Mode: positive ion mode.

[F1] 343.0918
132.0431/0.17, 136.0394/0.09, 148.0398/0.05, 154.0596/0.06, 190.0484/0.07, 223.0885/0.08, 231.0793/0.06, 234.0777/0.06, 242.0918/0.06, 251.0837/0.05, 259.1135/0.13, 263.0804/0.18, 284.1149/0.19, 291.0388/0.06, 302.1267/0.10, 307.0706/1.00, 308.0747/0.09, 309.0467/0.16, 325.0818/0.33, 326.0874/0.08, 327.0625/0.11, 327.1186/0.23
Mass differences fit H2O to 325.0818, 2 H2O to 307.0706. tR 1.1 min.

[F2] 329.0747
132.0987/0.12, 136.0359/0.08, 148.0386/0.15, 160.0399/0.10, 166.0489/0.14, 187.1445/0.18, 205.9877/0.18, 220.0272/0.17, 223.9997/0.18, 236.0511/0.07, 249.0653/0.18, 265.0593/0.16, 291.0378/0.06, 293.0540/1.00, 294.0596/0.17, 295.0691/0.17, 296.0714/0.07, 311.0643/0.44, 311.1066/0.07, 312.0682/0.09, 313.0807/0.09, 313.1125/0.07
Likely formula C16H12N2O6 ([M+H]+, ion C16H13N2O6+). This scan alone may not settle the call. Confidence 0.80. tR 2.0 min.
Candidates for C16H12N2O6 [M+H]+, with the chance of each: O=C(O)c1cccc(N=CC=Nc2cccc(C(=O)O)c2O)c1O: 28% | 2-[[2-(2-carboxyanilino)-2-oxoacetyl]amino]benzoic acid, O=C(Nc1ccccc1C(=O)O)C(=O)Nc1ccccc1C(=O)O: 4% | O=C(O)c1ccc(N=CC=Nc2ccc(C(=O)O)c(O)c2)cc1O: 4% | none of these: 64%
Peak assignments: 148.0386: C8H6NO2+ | 160.0399: C9H6NO2+ | 166.0489: C8H8NO3+ | 249.0653: C15H9N2O2+ loss of CH4O4 | 265.0593: C15H9N2O3+ loss of CH2O2 + H2O | 293.0540: C16H9N2O4+ loss of 2 H2O | 311.0643: C16H11N2O5+ loss of H2O

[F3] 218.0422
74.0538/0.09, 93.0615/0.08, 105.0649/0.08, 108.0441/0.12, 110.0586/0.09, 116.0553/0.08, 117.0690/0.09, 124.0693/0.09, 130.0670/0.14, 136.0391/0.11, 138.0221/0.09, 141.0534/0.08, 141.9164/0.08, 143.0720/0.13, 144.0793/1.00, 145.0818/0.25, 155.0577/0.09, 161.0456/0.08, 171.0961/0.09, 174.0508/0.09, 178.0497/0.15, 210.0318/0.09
Composition C9H9NNaO4+; not identified further. This ion alone may not settle the call. Some main peaks are unassigned, so the spectrum may be mixed. tR 1.9 min.

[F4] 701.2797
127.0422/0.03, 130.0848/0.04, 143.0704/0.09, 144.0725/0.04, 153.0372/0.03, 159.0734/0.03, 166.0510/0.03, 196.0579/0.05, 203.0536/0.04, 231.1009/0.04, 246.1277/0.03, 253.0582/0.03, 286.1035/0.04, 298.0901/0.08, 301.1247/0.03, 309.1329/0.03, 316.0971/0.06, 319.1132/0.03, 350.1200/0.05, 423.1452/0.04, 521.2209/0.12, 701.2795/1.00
Not annotated. tR 1.7 min.

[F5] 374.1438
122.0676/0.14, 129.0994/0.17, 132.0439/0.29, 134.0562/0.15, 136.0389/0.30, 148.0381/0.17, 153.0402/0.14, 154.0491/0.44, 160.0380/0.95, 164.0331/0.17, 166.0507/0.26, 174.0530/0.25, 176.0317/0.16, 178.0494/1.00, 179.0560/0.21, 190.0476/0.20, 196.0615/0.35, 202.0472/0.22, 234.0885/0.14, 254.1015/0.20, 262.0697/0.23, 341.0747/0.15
Ion formula probably C16H24NO9+. This scan alone may not settle the call. Confidence 0.76. tR 1.9 min.
Peak assignments: 153.0402: C4H9O6+ | 154.0491: C7H8NO3+ | 160.0380: C9H6NO2+ | 164.0331: C8H6NO3+ | 166.0507: C8H8NO3+ | 174.0530: C10H8NO2+ | 176.0317: C9H6NO3+ | 178.0494: C9H8NO3+ | 190.0476: C10H8NO3+ | 202.0472: C11H8NO3+ | 254.1015: C12H16NO5+ | 262.0697: C13H12NO5+

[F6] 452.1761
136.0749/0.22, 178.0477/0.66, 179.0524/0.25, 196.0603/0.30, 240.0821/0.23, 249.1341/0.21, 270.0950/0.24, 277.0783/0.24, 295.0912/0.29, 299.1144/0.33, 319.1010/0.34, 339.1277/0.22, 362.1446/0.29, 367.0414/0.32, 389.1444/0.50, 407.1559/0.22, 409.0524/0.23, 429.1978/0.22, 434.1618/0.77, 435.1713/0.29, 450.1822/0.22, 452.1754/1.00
Mass differences fit H2O to 434.1618, CH3NO to 407.1559. Tentative formulas, best first: C18H30NO12+ 0.54. Assuming C18H30NO12+: fragments: 434.1618 C18H28NO11+, 407.1559 C17H27O11+, 389.1444 C17H25O10+, 362.1446 C15H24NO9+, 339.1277 C13H23O10+, 319.1010 C13H19O9+, 270.0950 C12H16NO6+, 196.0603 C9H10NO4+, 178.0477 C9H8NO3+, 136.0749 C8H10NO+. tR 2.0 min.

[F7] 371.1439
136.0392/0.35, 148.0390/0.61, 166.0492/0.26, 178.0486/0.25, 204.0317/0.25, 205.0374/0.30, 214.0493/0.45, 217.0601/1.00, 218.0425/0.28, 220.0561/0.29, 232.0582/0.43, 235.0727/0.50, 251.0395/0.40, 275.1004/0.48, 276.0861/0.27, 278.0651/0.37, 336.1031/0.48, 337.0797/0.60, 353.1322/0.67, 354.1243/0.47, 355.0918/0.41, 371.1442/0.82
Mass differences fit H2O to 353.1322. tR 1.4 min.

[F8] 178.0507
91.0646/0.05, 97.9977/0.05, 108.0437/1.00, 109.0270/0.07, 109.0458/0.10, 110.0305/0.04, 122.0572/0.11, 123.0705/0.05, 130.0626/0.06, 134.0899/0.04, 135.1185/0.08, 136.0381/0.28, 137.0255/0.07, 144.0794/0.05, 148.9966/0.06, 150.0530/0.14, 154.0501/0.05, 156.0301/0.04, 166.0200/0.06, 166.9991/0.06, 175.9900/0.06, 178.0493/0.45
Ion formula probably C9H8NO3+. Confidence 0.66. tR 2.0 min.
Candidates for C9H9NO4 [M+H-H2O]+, with the chance of each: N-Acetyl Mesalazine, CC(=O)Nc1ccc(O)c(C(=O)O)c1: 30% | none of these: 70%
Peak assignments: 108.0437: C6H6NO+ loss of C3H2O2 | 109.0270: C6H5O2+ loss of C3H3NO | 136.0381: C7H6NO2+ loss of C2H2O | 150.0530: C8H8NO2+ loss of CO | 178.0493: precursor

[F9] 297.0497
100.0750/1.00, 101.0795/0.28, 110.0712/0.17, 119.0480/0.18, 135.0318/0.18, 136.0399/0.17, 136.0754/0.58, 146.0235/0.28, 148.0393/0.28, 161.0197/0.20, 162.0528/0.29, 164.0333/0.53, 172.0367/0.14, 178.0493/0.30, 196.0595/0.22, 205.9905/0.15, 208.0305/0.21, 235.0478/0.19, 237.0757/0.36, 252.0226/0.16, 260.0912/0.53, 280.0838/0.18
Composition C15H9N2O5+; not identified further. This ion alone may not settle the call. Some main peaks are unassigned, so the spectrum may be mixed. tR 1.6 min.

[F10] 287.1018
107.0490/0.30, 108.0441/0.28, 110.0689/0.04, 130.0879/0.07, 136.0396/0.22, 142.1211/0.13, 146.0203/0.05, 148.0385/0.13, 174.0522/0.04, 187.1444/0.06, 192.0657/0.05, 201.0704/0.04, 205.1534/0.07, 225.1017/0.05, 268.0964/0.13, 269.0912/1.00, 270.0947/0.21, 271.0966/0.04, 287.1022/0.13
Likely formula C15H14N2O4 ([M+H]+, ion C15H15N2O4+). Confidence 0.75. tR 1.3 min.
Peak assignments: 107.0490: C7H7O+ | 108.0441: C6H6NO+ | 136.0396: C7H6NO2+ | 148.0385: C8H6NO2+ | 174.0522: C10H8NO2+ | 192.0657: C10H10NO3+ loss of C5H5NO | 225.1017: C14H13N2O+ loss of CH2O3 | 269.0912: C15H13N2O3+ loss of H2O | 287.1022: precursor

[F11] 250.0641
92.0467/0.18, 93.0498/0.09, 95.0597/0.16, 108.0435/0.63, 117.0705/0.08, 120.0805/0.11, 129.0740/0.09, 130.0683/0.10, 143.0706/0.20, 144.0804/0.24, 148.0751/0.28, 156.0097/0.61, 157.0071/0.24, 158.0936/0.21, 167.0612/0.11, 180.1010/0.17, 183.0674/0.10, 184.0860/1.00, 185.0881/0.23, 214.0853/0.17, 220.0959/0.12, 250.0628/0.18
Tentatively Sulfapyridine, Nc1ccc(S(=O)(=O)Nc2ccccn2)cc1 (C11H11N3O2S, [M+H]+). Confidence 0.58. tR 1.4 min.
Candidates for C11H11N3O2S [M+H]+, with the chance of each: Sulfapyridine, Nc1ccc(S(=O)(=O)Nc2ccccn2)cc1: 58% | none of these: 42%
Peak assignments: 95.0597: C5H7N2+ | 108.0435: C6H6NO+ | 117.0705: C9H9+ | 120.0805: C8H10N+ | 144.0804: C10H10N+ | 148.0751: C9H10NO+ | 156.0097: C6H6NO2S+ loss of C5H6N2 | 157.0071: C5H5N2O2S+ loss of C6H7N | 184.0860: C11H10N3+ loss of H2O2S | 250.0628: precursor

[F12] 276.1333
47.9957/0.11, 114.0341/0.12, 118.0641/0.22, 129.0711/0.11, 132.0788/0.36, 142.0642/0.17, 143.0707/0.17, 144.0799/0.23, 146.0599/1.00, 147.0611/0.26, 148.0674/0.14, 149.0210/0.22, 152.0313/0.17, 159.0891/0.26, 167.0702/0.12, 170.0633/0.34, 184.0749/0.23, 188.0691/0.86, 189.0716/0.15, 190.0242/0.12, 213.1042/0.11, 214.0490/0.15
Ion formula probably C14H18N3O3+. Confidence 0.61. tR 2.1 min.
Candidates for C14H17N3O3 [M+H]+, with the chance of each: Alanyl-tryptophan, CC(N)C(=O)NC(Cc1c[nH]c2ccccc12)C(=O)O: 39% | 2-(ethylcarbamoylamino)-3-(1H-indol-3-yl)propanoic acid, CCNC(=O)NC(Cc1c[nH]c2ccccc12)C(=O)O: 5% | none of these: 56%
Peak assignments: 118.0641: C8H8N+ | 132.0788: C9H10N+ | 142.0642: C10H8N+ | 143.0707: C7H11O3+ | 144.0799: C10H10N+ | 146.0599: C9H8NO+ | 159.0891: C10H11N2+ | 167.0702: C9H11O3+ | 184.0749: C12H10NO+ loss of C2H8N2O2 | 188.0691: C11H10NO2+ loss of C3H8N2O

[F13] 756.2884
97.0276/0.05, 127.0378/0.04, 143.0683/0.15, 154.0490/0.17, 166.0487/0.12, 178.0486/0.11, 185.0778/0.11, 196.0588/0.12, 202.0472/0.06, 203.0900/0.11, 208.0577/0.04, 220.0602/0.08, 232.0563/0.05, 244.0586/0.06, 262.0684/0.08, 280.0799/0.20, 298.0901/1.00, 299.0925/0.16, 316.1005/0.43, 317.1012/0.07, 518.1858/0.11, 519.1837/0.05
Ion formula probably C31H50NO20+. Confidence 0.50. tR 1.7 min.
Peak assignments: 97.0276: C5H5O2+ | 127.0378: C6H7O3+ | 143.0683: C7H11O3+ | 154.0490: C7H8NO3+ | 166.0487: C8H8NO3+ | 178.0486: C9H8NO3+ | 185.0778: C9H13O4+ | 196.0588: C9H10NO4+ | 202.0472: C11H8NO3+ | 203.0900: C9H15O5+ | 208.0577: C10H10NO4+ | 220.0602: C11H10NO4+ | 244.0586: C13H10NO4+ | 262.0684: C13H12NO5+ | 280.0799: C13H14NO6+ | 298.0901: C13H16NO7+ | 316.1005: C13H18NO8+ | 518.1858: C22H32NO13+ | 519.1837: C19H35O16+

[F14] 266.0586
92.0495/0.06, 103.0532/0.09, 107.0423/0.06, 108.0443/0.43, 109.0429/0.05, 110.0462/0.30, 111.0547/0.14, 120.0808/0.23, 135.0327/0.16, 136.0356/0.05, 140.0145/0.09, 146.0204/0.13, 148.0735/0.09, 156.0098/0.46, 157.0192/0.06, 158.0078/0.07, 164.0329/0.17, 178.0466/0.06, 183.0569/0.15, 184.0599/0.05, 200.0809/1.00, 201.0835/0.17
Tentative formulas, best first: C11H12N3O3S+ 0.84. Top candidate: [M+H]+ of C11H11N3O3S. Assuming C11H12N3O3S+: assigned ions: 200.0809 C11H10N3O+, 183.0569 C8H11N2OS+, 164.0329 C8H6NO3+, 156.0098 C6H6NO2S+, 148.0735 C9H10NO+, 140.0145 C6H6NOS+, 120.0808 C8H10N+, 111.0547 C5H7N2O+, 108.0443 C6H6NO+, 103.0532 C8H7+, 92.0495 C6H6N+. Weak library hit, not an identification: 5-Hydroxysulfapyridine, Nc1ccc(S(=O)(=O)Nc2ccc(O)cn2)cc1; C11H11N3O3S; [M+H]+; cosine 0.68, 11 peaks. tR 1.9 min.

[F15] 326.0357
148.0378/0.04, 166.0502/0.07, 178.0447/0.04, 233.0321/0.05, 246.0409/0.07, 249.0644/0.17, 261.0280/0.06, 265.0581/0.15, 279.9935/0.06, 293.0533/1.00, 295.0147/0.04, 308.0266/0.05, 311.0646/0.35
Reads as metal adduct ion. Confidence 0.60. tR 1.7 min.

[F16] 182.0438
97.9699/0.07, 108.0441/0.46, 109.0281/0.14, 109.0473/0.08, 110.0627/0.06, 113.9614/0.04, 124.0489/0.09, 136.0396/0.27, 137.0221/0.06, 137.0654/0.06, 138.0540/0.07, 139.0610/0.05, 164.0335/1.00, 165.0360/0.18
Likely formula C8H7NO4 ([M+H]+, ion C8H8NO4+). This scan alone may not settle the call. Confidence 0.93. tR 1.1 min.
Candidates for C8H7NO4 [M+H]+, with the chance of each: 3-Aminophthalic acid, Nc1cccc(C(=O)O)c1C(=O)O: 18% | 1H-azepine-2,5-dicarboxylic acid, O=C(O)C1=CC=C(C(=O)O)NC=C1: 4% | none of these: 78%
Peak assignments: 108.0441: C6H6NO+ loss of C2H2O3 | 109.0281: C6H5O2+ loss of C2H3NO2 | 136.0396: C7H6NO2+ loss of CH2O2 | 137.0221: C7H5O3+ loss of CH3NO | 138.0540: C7H8NO2+ loss of CO2 | 164.0335: C8H6NO3+ loss of H2O

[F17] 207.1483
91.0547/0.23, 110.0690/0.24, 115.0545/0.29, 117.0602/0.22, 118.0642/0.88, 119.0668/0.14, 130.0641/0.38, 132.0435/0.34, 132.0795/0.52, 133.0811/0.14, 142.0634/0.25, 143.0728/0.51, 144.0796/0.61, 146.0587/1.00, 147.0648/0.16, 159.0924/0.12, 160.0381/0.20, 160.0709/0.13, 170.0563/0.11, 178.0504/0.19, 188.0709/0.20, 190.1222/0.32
Likely formula C12H18N2O ([M+H]+, ion C12H19N2O+). Confidence 0.93. tR 1.2 min.
Peak assignments: 91.0547: C7H7+ | 115.0545: C9H7+ loss of C3H12N2O | 118.0642: C8H8N+ loss of C4H11NO | 130.0641: C9H8N+ loss of C3H11NO | 132.0795: C9H10N+ loss of C3H9NO | 144.0796: C10H10N+ loss of C2H9NO | 159.0924: C10H11N2+ loss of C2H8O | 190.1222: C12H16NO+ loss of NH3

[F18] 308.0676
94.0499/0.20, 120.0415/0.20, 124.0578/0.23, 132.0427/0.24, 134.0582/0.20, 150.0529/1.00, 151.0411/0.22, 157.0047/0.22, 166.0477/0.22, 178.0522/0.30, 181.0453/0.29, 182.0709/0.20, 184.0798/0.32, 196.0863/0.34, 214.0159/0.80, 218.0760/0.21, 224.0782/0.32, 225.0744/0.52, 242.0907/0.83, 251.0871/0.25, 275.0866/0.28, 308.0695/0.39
Tentative formulas, best first: C13H14N3O4S+ 0.11. tR 1.7 min.

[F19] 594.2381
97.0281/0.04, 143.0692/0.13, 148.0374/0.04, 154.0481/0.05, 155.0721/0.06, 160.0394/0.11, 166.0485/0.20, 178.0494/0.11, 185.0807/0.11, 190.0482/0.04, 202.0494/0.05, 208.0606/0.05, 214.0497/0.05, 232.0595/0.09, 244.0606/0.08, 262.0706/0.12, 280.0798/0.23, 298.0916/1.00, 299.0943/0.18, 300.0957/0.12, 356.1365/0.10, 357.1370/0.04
Tentative formulas, best first: C25H40NO15+ 0.53. Top candidate: [M+NH4]+ of C25H36O15. Assuming C25H40NO15+: peaks explained: 298.0916 C13H16NO7+, 280.0798 C13H14NO6+, 262.0706 C13H12NO5+, 244.0606 C13H10NO4+, 232.0595 C12H10NO4+, 214.0497 C12H8NO3+, 208.0606 C10H10NO4+, 202.0494 C11H8NO3+, 190.0482 C10H8NO3+, 185.0807 C9H13O4+, 178.0494 C9H8NO3+, 166.0485 C8H8NO3+, 160.0394 C9H6NO2+, 154.0481 C7H8NO3+, 143.0692 C7H11O3+, 97.0281 C5H5O2+. tR 1.9 min.

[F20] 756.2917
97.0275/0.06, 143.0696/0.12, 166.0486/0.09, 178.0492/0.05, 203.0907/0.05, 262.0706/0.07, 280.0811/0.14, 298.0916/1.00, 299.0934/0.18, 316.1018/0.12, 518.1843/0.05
Ion formula probably C31H50NO20+. Confidence 0.50. tR 1.1 min.
Peak assignments: 97.0275: C5H5O2+ | 143.0696: C7H11O3+ | 166.0486: C8H8NO3+ | 178.0492: C9H8NO3+ | 203.0907: C9H15O5+ | 262.0706: C13H12NO5+ | 280.0811: C13H14NO6+ | 298.0916: C13H16NO7+ | 316.1018: C13H18NO8+ | 518.1843: C22H32NO13+

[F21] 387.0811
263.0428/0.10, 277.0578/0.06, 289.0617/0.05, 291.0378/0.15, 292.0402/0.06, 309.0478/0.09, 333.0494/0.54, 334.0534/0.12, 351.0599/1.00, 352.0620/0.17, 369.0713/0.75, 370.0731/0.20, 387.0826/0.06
Likely formula C18H14N2O8 ([M+H]+, ion C18H15N2O8+). Confidence 0.80. tR 1.3 min.
Peak assignments: 277.0578: C16H9N2O3+ | 289.0617: C17H9N2O3+ loss of CH6O5 | 309.0478: C16H9N2O5+ loss of C2H6O3 | 351.0599: C18H11N2O6+ loss of 2 H2O | 369.0713: C18H13N2O7+ loss of H2O | 387.0826: precursor

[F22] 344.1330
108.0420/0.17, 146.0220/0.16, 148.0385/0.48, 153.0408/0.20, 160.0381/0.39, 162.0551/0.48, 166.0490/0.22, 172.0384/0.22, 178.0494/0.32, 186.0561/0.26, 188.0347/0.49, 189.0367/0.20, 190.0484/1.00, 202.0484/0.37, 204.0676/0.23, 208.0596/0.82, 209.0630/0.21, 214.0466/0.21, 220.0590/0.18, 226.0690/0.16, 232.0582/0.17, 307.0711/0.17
Reads as calcium adduct ion (CaC12H27NO6Na+). Confidence 0.61. tR 1.9 min.

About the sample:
The study covers: Homo sapiens, Rattus norvegicus
Instrument: maXis
Preparation in this study: Stool extracts, C18 reversed-phase UHPLC, Bruker maXis Impact QTOF, positive polarity LC-MS/MS.
Material: stool
Method: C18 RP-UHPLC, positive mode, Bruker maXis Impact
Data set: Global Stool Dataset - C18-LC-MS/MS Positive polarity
